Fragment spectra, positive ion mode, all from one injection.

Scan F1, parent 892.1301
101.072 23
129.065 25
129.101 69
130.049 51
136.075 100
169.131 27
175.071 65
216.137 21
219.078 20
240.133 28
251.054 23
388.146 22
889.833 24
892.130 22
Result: By mass alone: 130.049 C5H8NO3+, 129.065 C5H9N2O2+. tR 253 s.

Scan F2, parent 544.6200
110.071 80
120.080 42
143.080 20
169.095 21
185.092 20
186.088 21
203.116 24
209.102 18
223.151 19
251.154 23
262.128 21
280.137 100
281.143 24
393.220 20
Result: By mass alone: 143.080 C6H11N2O2+. tR 263 s.

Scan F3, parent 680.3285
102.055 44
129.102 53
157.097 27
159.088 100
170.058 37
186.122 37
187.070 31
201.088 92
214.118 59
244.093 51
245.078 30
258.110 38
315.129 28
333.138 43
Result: By mass alone: 102.055 C4H8NO2+. tR 223 s.

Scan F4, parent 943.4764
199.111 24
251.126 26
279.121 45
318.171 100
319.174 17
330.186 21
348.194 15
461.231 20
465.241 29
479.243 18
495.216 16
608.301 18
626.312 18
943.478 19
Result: No annotation. tR 313 s.

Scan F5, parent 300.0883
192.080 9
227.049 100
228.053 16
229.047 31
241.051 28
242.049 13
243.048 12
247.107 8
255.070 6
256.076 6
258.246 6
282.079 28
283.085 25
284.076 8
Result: [M+H]+ of C16H14ClN3O; best candidate, uncertain: Chlordiazepoxide, CNC1=Nc2ccc(Cl)cc2C(c2ccccc2)=[N+]([O-])C1. tR 254 s.
Peak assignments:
- 283.085 C16H14ClN3+•
- 282.079 C16H13ClN3+
- 242.049 C15H11ClO+•
- 241.051 C14H10ClN2+
- 227.049 C14H10ClN+•
- 192.080 C14H10N+
Ranked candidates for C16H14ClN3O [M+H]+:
- Chlordiazepoxide, CNC1=Nc2ccc(Cl)cc2C(c2ccccc2)=[N+]([O-])C1, p=0.64
- none of these, p=0.36

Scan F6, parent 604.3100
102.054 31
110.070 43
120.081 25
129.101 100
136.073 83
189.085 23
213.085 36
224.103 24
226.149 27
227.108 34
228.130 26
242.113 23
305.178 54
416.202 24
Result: By mass alone: 102.054 C4H8NO2+. tR 246 s.

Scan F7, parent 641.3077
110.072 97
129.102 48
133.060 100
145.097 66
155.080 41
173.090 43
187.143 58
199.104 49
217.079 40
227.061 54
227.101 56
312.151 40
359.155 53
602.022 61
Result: Unassigned. tR 225 s.

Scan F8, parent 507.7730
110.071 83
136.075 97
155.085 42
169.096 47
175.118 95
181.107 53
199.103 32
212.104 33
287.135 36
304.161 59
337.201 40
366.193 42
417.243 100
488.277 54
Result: By mass alone: 155.085 C12H11+, 136.075 C8H10NO+. Commonly read as 136.075 (tyrosine immonium), though other structures fit. tR 187 s.

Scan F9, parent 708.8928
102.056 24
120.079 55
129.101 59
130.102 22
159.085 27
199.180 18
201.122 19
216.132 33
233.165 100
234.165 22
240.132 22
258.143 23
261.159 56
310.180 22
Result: Unassigned. tR 289 s.

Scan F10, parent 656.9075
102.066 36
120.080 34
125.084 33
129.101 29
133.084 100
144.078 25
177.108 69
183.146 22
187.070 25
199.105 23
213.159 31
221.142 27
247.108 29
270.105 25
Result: Not annotated. tR 307 s.

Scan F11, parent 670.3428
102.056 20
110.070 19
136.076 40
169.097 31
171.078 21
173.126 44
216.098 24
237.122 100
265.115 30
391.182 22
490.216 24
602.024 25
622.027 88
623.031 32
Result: By mass alone: 136.076 C8H10NO+. Commonly read as 136.076 (tyrosine immonium), though other structures fit. tR 230 s.

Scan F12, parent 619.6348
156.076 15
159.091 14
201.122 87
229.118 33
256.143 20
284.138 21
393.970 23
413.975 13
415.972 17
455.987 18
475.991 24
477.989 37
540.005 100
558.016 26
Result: By mass alone: 159.091 C10H11N2+, 156.076 C6H10N3O2+. tR 303 s.

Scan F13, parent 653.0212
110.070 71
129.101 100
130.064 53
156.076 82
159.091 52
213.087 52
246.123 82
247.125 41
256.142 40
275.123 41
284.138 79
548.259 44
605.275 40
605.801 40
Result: By mass alone: 159.091 C10H11N2+, 130.064 C9H8N+, 110.070 C5H8N3+. Commonly read as 159.091 (tryptophan immonium), 130.064 (indole methylene), 110.070 (histidine immonium), though other structures fit. tR 272 s.

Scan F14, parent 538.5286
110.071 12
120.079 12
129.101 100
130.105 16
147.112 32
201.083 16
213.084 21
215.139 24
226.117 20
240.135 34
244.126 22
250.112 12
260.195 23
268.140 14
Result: By mass alone: 147.112 C6H15N2O2+. tR 227 s.

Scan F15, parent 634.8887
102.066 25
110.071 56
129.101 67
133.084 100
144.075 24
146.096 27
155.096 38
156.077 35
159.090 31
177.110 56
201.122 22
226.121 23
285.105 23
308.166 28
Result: By mass alone: 146.096 C10H12N+. tR 306 s.

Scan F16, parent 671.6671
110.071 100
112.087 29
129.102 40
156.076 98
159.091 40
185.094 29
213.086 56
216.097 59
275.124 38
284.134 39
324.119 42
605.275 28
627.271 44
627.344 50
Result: By mass alone: 159.091 C10H11N2+, 156.076 C6H10N3O2+. Commonly read as 159.091 (tryptophan immonium), though other structures fit. tR 273 s.

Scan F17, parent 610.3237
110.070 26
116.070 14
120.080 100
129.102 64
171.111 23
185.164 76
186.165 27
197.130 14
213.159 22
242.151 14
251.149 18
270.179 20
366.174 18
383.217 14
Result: By mass alone: 116.070 C5H10NO2+, 110.070 C5H8N3+. Commonly read as 110.070 (histidine immonium), though other structures fit. tR 284 s.

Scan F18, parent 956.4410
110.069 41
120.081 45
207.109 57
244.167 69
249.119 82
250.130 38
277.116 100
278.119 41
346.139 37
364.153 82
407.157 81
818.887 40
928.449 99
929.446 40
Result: Precursor loses CO to 928.449. tR 276 s.

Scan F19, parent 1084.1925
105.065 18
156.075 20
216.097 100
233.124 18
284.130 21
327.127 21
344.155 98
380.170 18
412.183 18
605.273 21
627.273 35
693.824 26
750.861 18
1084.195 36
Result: By mass alone: 105.065 C3H9N2O2+. tR 285 s.

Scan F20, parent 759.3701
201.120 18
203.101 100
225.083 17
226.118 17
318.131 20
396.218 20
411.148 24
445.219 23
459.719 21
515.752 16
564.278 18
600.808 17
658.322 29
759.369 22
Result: No confident match or formula. tR 259 s.

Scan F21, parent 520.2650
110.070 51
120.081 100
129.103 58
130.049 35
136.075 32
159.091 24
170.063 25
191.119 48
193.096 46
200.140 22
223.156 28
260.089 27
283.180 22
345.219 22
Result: By mass alone: 159.091 C10H11N2+, 130.049 C5H8NO3+. Commonly read as 159.091 (tryptophan immonium), though other structures fit. tR 251 s.

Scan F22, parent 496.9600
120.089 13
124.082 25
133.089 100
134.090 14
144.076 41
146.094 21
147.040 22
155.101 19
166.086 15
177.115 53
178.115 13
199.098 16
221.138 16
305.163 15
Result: By mass alone: 166.086 C9H12NO2+, 144.076 C5H10N3O2+. tR 317 s.

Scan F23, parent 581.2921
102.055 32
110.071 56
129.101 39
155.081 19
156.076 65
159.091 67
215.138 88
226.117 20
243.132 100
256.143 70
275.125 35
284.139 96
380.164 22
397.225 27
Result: By mass alone: 159.091 C10H11N2+, 102.055 C4H8NO2+. Commonly read as 159.091 (tryptophan immonium), though other structures fit. tR 294 s.

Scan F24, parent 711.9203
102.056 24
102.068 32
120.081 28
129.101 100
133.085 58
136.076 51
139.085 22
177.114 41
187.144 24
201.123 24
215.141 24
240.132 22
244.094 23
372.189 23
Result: By mass alone: 136.076 C8H10NO+. Commonly read as 136.076 (tyrosine immonium), though other structures fit. tR 315 s.

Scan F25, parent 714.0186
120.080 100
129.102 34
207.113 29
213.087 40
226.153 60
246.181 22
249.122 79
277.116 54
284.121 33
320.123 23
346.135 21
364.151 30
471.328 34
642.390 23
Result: Unassigned. tR 268 s.

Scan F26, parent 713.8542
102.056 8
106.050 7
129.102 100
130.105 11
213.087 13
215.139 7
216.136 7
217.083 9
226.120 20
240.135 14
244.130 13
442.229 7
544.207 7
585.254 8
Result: By mass alone: 106.050 C3H8NO3+. tR 216 s.

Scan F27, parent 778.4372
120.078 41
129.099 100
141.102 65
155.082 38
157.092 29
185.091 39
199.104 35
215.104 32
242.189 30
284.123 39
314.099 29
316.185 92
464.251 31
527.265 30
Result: By mass alone: 141.102 C7H13N2O+. tR 298 s.

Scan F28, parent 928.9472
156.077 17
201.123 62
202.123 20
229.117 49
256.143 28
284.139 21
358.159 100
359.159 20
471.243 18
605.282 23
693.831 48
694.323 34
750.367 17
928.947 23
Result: No confident match or formula. tR 304 s.

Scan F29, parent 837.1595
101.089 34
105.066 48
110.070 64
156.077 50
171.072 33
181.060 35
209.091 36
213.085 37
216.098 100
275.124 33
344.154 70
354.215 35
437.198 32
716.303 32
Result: By mass alone: 110.070 C5H8N3+. Commonly read as 110.070 (histidine immonium), though other structures fit. tR 274 s.

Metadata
Organism or sample type: Homo sapiens
MS platform: maXis
Study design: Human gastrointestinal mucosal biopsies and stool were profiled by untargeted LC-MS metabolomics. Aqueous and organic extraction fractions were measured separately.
Method: aqueous extract, maXis
Material: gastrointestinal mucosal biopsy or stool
Title: Human dataset
MassIVE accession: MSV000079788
